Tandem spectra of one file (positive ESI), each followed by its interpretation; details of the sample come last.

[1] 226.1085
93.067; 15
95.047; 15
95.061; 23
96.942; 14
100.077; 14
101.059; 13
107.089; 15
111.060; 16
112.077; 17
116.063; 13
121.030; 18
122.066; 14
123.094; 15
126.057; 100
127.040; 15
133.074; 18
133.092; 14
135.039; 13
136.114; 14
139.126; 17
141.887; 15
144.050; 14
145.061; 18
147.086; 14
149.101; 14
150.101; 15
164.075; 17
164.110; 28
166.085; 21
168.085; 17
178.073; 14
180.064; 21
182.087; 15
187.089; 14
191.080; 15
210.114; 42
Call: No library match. Candidate ion formulas, none certain: C11H16NO4+ 0.21. Low-mass fragments fit 136.114 C9H14N+, 126.057 C6H8NO2+. Eluted at 122 s.

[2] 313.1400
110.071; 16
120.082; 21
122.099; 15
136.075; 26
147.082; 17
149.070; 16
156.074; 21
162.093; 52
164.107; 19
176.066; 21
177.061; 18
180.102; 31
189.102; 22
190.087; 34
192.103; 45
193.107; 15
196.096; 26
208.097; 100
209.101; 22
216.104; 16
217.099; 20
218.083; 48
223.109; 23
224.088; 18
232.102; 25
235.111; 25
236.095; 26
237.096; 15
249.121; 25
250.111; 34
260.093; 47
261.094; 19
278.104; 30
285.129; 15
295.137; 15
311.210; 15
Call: Ion formula probably C14H21N2O6+. A better scan would help confirm this. Confidence 0.77. Eluted at 137 s.
Peak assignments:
  120.082 = C8H10N+
  136.075 = C8H10NO+
  147.082 = C10H11O+
  149.070 = C8H9N2O+
  164.107 = C10H14NO+
  189.102 = C11H13N2O+
  190.087 = C11H12NO2+
  192.103 = C11H14NO2+
  196.096 = C10H14NO3+
  208.097 = C11H14NO3+
  216.104 = C13H14NO2+ (CH7NO4 lost)
  217.099 = C12H13N2O2+ (C2H8O4 lost)
  218.083 = C12H12NO3+ (C2H9NO3 lost)
  223.109 = C11H15N2O3+ (C3H6O3 lost)
  260.093 = C14H14NO4+ (2 H2O + NH3 lost)
  278.104 = C14H16NO5+ (H2O + NH3 lost)

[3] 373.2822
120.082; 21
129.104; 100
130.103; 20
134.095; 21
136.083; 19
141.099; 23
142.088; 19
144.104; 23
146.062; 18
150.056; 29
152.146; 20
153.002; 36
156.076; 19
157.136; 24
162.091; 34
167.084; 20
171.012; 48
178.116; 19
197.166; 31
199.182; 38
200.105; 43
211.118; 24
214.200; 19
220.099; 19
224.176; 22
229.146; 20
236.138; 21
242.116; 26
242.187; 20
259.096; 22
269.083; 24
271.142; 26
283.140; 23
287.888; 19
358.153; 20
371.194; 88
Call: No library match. Formula: undetermined. Low-mass fragments fit 144.104 C7H14NO2+, 142.088 C7H12NO2+, 129.104 C6H13N2O+. Eluted at 129 s.

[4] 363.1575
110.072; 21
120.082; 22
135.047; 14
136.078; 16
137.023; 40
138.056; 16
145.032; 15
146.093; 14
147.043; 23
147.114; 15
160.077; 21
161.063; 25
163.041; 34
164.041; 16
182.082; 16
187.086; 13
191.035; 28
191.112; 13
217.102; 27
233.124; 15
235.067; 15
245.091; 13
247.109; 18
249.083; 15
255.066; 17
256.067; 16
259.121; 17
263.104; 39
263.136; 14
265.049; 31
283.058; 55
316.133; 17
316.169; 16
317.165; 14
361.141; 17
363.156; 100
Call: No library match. Formula: undetermined. Mass differences fit C6H10O4 to 217.102, C8H13NO5 to 160.077. Eluted at 168 s.

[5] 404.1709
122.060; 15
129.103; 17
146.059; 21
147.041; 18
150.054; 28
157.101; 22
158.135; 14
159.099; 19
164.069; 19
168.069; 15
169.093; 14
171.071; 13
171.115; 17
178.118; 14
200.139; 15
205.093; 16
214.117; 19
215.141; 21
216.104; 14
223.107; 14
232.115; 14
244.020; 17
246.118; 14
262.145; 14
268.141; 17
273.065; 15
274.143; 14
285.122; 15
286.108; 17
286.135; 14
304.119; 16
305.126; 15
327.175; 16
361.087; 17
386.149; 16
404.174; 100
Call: Ion formula probably C21H26NO7+. A better scan would help confirm this. Confidence 0.71. Eluted at 115 s.
Peak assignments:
  122.060 = C7H8NO+
  146.059 = C9H8NO+
  150.054 = C8H8NO2+
  157.101 = C12H13+
  171.115 = C13H15+
  215.141 = C15H19O+
  216.104 = C13H14NO2+
  262.145 = C15H20NO3+
  274.143 = C16H20NO3+
  286.108 = C16H16NO4+
  304.119 = C16H18NO5+
  404.174 = precursor

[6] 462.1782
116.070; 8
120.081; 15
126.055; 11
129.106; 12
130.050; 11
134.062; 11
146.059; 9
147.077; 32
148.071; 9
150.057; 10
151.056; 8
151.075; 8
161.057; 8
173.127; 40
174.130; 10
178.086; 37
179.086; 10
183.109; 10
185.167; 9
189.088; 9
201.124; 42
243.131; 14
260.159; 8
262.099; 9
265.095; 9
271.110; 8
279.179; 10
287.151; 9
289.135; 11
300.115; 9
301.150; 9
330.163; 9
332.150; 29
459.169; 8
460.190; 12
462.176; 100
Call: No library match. Formula: undetermined. Low-mass fragments fit 120.081 C8H10N+, 116.070 C5H10NO2+. Commonly read as 120.081 (phenylalanine immonium), though other structures fit. Eluted at 184 s.

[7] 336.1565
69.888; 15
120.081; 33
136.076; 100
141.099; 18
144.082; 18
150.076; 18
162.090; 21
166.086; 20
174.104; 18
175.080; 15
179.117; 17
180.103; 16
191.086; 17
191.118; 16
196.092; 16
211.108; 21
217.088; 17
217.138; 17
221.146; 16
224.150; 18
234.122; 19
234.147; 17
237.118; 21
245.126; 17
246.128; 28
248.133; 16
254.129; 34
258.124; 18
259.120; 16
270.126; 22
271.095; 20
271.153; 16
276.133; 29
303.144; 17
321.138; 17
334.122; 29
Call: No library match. Candidate ion formulas, none certain: C14H27NO6P+ 0.65; C16H22N3O5+ 0.35. If right, neutral C14H26NO6P, [M+H]+. Assuming C14H27NO6P+: peaks explained: 276.133 C12H23NO4P+, 270.126 C13H21NO3P+, 258.124 C12H21NO3P+, 246.128 C11H21NO3P+, 217.088 C13H13O3+, 211.108 C8H20O4P+, 166.086 C9H12NO2+, 162.090 C10H12NO+, 144.082 C10H10N+, 136.076 C8H10NO+, 120.081 C8H10N+. Mass differences fit C6H10O5 to 174.104. Eluted at 110 s.

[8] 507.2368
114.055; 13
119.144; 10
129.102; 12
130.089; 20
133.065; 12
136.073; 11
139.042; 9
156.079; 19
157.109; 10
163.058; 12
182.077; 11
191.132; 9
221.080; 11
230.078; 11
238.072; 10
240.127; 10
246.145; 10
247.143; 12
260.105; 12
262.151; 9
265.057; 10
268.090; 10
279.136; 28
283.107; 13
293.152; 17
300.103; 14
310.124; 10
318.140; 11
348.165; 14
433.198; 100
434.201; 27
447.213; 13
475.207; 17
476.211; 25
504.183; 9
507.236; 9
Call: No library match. Formula: undetermined. Mass differences fit CH4O to 475.207, C2H4O2 to 447.213. Eluted at 136 s.

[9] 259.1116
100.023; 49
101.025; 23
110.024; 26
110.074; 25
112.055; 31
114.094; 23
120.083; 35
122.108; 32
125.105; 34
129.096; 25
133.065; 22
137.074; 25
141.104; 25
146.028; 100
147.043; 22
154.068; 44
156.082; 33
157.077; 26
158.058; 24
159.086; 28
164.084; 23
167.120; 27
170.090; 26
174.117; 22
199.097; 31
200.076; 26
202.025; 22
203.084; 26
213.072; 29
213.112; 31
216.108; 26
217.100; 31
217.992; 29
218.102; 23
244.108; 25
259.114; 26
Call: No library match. Candidate ion formulas, none certain: C11H19N2O3S+ 0.16. Mass differences fit C2H2O to 217.100, HNCO to 216.108, C2H6O to 213.072. Eluted at 176 s.

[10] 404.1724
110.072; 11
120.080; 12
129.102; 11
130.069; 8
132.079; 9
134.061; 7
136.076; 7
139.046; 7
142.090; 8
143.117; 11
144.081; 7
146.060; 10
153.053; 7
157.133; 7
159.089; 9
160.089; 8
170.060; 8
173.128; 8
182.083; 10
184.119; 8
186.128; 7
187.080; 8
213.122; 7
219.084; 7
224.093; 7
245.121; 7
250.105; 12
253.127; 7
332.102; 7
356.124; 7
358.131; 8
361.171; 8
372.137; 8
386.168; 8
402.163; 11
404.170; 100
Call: Ion formula probably C21H26NO7+. A better scan would help confirm this. Confidence 0.57. Eluted at 184 s.
Peak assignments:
  120.080 = C8H10N+
  132.079 = C9H10N+
  134.061 = C8H8NO+
  136.076 = C8H10NO+
  144.081 = C10H10N+
  146.060 = C9H8NO+
  153.053 = C8H9O3+
  170.060 = C11H8NO+
  182.083 = C9H12NO3+
  186.128 = C13H16N+
  219.084 = C9H15O6+
  224.093 = C11H14NO4+
  358.131 = C19H20NO6+ (C2H6O lost)

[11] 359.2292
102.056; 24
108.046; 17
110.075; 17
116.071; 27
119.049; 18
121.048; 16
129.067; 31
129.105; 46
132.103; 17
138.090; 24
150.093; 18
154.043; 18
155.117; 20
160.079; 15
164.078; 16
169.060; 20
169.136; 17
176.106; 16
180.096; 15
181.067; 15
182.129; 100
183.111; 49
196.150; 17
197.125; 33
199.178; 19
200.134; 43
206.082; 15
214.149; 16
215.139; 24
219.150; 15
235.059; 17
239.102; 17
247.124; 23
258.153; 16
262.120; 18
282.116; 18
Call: Ion formula probably C16H31N4O5+. Another ion of the same compound would help confirm this. Confidence 0.70. Eluted at 129 s.
Peak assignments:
  102.056 = C4H8NO2+
  108.046 = C6H6NO+
  116.071 = C5H10NO2+
  119.049 = C8H7O+
  129.067 = C5H9N2O2+
  132.103 = C6H14NO2+
  138.090 = C8H12NO+
  150.093 = C9H12NO+
  155.117 = C8H15N2O+
  169.060 = C7H9N2O3+
  176.106 = C11H14NO+
  181.067 = C13H9O+
  182.129 = C9H16N3O+
  197.125 = C5H17N4O4+
  199.178 = C11H23N2O+
  215.139 = C10H19N2O3+
  219.150 = C13H19N2O+

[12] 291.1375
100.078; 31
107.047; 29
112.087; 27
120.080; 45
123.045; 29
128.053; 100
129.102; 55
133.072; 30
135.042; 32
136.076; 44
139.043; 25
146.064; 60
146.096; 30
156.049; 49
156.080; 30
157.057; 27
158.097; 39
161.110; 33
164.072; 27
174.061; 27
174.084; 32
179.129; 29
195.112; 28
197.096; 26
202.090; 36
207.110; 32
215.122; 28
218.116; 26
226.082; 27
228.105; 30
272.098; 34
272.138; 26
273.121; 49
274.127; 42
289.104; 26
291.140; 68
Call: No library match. Candidate ion formulas, none certain: C12H23N2O4S+ 0.09. Eluted at 150 s.

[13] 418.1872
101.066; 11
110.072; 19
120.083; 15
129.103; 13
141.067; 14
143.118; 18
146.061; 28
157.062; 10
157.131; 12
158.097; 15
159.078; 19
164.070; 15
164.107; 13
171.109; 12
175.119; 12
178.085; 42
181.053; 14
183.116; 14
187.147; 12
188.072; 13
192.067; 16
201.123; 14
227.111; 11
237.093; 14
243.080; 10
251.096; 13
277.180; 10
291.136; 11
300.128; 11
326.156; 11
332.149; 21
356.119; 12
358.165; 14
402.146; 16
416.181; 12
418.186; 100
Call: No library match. Formula: undetermined. Mass differences fit C2H4O2 to 358.165. Eluted at 173 s.

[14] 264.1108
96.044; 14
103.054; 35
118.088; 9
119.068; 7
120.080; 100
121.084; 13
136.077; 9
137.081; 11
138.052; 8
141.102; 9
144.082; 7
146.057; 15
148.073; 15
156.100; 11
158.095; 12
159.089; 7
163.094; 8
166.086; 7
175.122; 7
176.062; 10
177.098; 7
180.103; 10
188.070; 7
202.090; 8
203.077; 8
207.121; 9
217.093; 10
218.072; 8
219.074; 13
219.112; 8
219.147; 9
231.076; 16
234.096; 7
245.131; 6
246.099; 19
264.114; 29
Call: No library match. Formula: undetermined. Mass differences fit H2O to 246.099. Low-mass fragments fit 119.068 C5H11O3+, 118.088 C5H12NO2+. Eluted at 98 s.

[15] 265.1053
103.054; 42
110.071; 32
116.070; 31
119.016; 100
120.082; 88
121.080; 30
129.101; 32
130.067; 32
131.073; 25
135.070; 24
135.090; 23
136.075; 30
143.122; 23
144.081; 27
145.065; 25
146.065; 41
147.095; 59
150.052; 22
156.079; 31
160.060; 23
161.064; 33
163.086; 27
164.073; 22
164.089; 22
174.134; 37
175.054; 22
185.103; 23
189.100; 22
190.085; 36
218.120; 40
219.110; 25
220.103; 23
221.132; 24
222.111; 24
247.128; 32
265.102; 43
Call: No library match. Formula: undetermined. Mass differences fit C6H10O5 to 103.054. Low-mass fragments fit 116.070 C5H10NO2+. Eluted at 172 s.

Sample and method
Sample origin: Homo sapiens
Acquired on: maXis
Study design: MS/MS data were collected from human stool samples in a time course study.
Material: stool
Method: maXis instrument, MS/MS
Study: Human Stool Study from Human Stool
